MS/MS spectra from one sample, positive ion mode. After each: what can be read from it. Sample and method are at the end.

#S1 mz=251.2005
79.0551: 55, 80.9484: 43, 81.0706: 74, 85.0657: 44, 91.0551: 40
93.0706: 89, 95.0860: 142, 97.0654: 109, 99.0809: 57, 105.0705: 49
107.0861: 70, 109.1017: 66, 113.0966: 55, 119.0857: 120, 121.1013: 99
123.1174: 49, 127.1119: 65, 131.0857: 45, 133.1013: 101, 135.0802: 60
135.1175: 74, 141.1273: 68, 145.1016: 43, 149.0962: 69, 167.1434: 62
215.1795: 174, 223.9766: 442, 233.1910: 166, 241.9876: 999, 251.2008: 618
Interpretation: Ion formula C16H27O2+; adduct and structure open. RT 1113 s. Energy setting: 25.

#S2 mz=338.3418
81.0706: 164 (C6H9+), 83.0863: 339 (C6H11+), 85.1017: 100 (C6H13+), 88.1127: 577 (C5H14N+), 95.0862: 219 (C7H11+)
97.0651: 66 (C6H9O+), 97.1017: 392 (C7H13+), 100.0762: 104 (C5H10NO+), 107.0860: 79 (C8H11+), 109.1015: 195 (C8H13+)
111.0809: 104 (C7H11O+), 111.1171: 254 (C8H15+), 114.0918: 141 (C6H12NO+), 121.1014: 140 (C9H13+), 123.1169: 94 (C9H15+)
125.0964: 107 (C8H13O+), 125.1326: 95 (C9H17+), 128.1072: 153 (C7H14NO+), 135.1167: 161 (C10H15+), 137.1329: 58 (C10H17+)
139.1119: 69 (C9H15O+), 142.1227: 71 (C8H16NO+), 149.1325: 130 (C11H17+), 153.1282: 52 (C10H17O+), 156.1385: 78 (C9H18NO+)
163.1484: 119 (C12H19+), 167.1431: 48 (C11H19O+), 170.1541: 48 (C10H20NO+), 177.1638: 59 (C13H21+), 184.1697: 48 (C11H22NO+)
191.1797: 73, 198.1851: 40, 226.2166: 64, 303.3050: 320, 321.3154: 465
338.3416: 999 (C22H44NO+ (precursor))
Interpretation: C22H44NO+; most likely C22H43NO as [M+H]+. No structure assigned. Likely class: Fatty Acyls. RT 1114 s. Energy setting: 25.

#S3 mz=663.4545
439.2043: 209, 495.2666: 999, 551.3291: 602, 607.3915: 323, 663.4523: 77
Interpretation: [M+H]+ of C42H63O4P, probably Tris(2,4-di-tert-butylphenyl)phosphate, CC(C)(C)c1ccc(OP(=O)(Oc2ccc(C(C)(C)C)cc2C(C)(C)C)Oc2ccc(C(C)(C)C)cc2C(C)(C)C)c(C(C)(C)C)c1. RT 1116 s. Energy setting: 25.

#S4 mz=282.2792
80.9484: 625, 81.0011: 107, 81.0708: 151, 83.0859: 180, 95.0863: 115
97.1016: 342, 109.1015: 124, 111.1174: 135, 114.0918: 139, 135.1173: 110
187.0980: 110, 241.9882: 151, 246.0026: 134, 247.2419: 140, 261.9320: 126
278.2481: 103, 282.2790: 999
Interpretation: Ion formula C18H36NO+; adduct and structure open. RT 1117 s. Energy setting: 25.

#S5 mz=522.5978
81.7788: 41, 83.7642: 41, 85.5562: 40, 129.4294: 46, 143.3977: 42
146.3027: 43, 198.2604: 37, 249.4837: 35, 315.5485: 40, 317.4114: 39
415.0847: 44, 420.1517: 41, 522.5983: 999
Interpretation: Best ion formula, uncertain: C36H76N+. A better scan would help confirm this. RT 1117 s. Energy setting: 25.

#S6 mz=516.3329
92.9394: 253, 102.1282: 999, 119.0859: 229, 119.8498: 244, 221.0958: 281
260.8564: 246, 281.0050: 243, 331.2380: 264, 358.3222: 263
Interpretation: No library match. No formula scored well. Small ions: 119.0859 C9H11+, 102.1282 C6H16N+. RT 1120 s. Energy setting: 25.

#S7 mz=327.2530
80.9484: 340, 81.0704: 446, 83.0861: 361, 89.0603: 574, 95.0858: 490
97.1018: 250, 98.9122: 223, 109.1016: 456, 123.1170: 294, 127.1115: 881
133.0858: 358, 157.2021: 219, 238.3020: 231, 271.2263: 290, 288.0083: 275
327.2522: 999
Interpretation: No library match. No formula scored well. Small ions: 123.1170 C9H15+, 109.1016 C8H13+, 97.1018 C7H13+, 95.0858 C7H11+, 89.0603 C4H9O2+, 83.0861 C6H11+, 81.0704 C6H9+. RT 1123 s. Energy setting: 25.

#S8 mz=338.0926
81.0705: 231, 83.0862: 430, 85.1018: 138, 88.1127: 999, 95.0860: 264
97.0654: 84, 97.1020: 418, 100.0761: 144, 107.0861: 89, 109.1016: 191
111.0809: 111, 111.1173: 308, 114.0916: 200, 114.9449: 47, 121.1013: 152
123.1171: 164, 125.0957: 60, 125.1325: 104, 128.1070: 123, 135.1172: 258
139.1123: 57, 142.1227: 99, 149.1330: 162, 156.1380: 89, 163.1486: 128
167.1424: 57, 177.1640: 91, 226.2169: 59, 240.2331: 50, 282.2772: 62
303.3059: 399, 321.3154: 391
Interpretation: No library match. No formula scored well. Small ions: 139.1123 C9H15O+, 135.1172 C10H15+, 123.1171 C9H15+, 121.1013 C9H13+, 114.0916 C6H12NO+, 111.1173 C8H15+, 111.0809 C7H11O+, 109.1016 C8H13+, 107.0861 C8H11+, 100.0761 C5H10NO+, 97.1020 C7H13+, 97.0654 C6H9O+, 95.0860 C7H11+, 88.1127 C5H14N+, 85.1018 C6H13+, 83.0862 C6H11+, 81.0705 C6H9+. The spectrum may be mixed. RT 1123 s. Energy setting: 25.

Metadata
Species: Homo sapiens
MS platform: Thermo Q Exactive Orbitrap
Run details: a blank or control run
Material: renal cancer cells
Strain: RCC4
Extract: methanol-chloroform lipid extraction
Method: positive ion mode
Medium: DMEM with 10% fetal bovine serum
Genotype: control shRNA (shNC)
Data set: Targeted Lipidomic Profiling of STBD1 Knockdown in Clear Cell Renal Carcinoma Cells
